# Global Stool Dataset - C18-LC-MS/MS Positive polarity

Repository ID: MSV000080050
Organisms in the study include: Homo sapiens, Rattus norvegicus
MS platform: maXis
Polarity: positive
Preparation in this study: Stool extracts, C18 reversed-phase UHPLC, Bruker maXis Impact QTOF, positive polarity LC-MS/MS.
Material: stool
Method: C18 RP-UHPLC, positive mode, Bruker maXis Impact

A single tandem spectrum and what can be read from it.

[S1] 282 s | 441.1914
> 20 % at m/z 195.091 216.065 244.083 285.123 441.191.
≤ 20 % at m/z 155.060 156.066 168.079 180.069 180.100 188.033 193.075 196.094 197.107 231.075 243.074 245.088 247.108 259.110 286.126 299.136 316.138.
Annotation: Tentative composition C26H25N4O3+. Another ion of the same compound would help confirm this. (p = 0.82).
Peak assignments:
- 441.191 precursor
- 299.136 C17H19N2O3+
- 285.123 C16H17N2O3+
- 247.108 C13H15N2O3+
- 243.074 C13H11N2O3+
- 231.075 C12H11N2O3+
- 216.065 C12H10NO3+
- 197.107 C13H13N2+
- 195.091 C13H11N2+
- 193.075 C13H9N2+
- 188.033 C10H6NO3+
- 168.079 C12H10N+
- 155.060 C10H7N2+
